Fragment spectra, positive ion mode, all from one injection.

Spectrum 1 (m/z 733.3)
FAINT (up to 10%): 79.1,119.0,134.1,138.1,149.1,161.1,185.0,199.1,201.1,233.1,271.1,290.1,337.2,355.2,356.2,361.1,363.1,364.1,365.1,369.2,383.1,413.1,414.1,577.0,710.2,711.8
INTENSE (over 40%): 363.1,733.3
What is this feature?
Tentative composition C36H54NaO14+. Retention 2.7 min.

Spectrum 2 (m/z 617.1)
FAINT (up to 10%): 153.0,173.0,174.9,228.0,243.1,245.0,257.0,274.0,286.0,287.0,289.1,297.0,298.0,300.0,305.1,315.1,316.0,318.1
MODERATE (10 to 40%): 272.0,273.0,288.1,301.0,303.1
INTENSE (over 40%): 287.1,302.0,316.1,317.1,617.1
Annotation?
Tentative composition C31H21O14+. Likely class: Flavonoids. Retention 3.1 min.

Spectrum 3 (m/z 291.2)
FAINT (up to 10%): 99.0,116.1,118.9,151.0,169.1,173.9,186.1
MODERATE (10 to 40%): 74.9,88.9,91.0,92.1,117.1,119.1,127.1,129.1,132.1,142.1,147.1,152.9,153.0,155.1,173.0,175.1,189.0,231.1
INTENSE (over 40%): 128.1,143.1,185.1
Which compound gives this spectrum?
Tentative composition C17H23O4+. Retention 3.8 min.

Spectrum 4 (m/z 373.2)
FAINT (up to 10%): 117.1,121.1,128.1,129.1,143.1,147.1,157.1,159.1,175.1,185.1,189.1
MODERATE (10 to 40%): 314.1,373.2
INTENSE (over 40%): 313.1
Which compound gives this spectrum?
Likely formula C19H26O6 ([M+Na]+, ion C19H26NaO6+). Retention 3.3 min.
Structure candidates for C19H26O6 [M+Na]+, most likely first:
13% CC(=O)OC1CC2C(C)(C)CCCC2(C)C2=C1C(=O)OC2OC(C)=O
6% C=C1C(=O)OC2CC(COC(C)=O)=C(C(C)CCCOC(C)=O)CC12
6% CC(=O)OC1CC2(C)C3COC(=O)C3=CCC2C(C)(C)C1OC(C)=O
5% 1,6-O,O-diacetylbritannilactone, C=C1C(=O)OC2CC(C)=C(C(C)CCCOC(C)=O)C(OC(C)=O)C12
70% something else

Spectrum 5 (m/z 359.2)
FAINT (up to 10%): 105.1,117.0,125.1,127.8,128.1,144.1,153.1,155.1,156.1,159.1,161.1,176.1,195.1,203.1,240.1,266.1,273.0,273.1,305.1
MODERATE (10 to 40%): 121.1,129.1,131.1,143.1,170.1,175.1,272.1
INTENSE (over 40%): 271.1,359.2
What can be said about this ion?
Tentatively 6-O-Isobutyrylbritannilactone, C=C1C(=O)OC2CC(C)=C(C(C)CCCO)C(OC(=O)C(C)C)C12 or a related isomer (C19H28O5, [M+Na]+). Likely class: Prenol lipids. Retention 3.3 min.
Structure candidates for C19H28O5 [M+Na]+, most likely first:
44% 6-O-Isobutyrylbritannilactone, C=C1C(=O)OC2CC(C)=C(C(C)CCCO)C(OC(=O)C(C)C)C12
56% something else

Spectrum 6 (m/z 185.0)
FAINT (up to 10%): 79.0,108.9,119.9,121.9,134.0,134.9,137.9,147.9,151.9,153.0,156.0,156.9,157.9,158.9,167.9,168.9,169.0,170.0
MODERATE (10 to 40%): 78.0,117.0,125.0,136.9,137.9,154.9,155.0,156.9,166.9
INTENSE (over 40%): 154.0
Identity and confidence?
Likely inorganic or metal-containing ion. Retention 4.4 min.

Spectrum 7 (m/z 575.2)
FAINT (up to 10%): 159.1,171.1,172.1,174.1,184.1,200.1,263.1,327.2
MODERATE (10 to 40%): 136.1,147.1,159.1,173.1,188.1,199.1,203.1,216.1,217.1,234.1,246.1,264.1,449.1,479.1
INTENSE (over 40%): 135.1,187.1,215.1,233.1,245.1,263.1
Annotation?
Tentative composition C26H39O14+. Retention 2.2 min.

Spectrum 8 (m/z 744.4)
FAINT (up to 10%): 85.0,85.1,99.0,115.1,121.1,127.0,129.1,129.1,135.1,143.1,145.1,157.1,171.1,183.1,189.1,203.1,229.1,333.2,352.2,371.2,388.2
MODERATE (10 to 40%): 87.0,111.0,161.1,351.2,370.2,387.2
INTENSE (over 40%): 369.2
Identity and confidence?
Likely formula C36H54O15 ([M+NH4]+, ion C36H58NO15+). Retention 2.7 min.
Structure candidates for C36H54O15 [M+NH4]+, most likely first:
14% COC1C(O)C(OC2CCC3(C=O)C4CCC5(C)C(C6=CC(=O)OC6)CCC5(O)C4CCC3(O)C2)OC(C)C1OC1OC(CO)C(O)C(O)C1O
86% something else

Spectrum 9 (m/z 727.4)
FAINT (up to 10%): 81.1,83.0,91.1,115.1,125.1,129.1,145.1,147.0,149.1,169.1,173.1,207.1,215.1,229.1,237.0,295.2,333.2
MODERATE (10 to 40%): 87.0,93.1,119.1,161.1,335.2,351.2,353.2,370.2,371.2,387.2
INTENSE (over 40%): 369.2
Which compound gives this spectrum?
Tentative composition C36H55O15+. Retention 2.7 min.

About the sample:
Instrument: Maxis II HD Bruker q-TOF
Study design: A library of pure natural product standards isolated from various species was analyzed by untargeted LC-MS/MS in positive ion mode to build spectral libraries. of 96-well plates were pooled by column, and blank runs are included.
Run type: standard
Study: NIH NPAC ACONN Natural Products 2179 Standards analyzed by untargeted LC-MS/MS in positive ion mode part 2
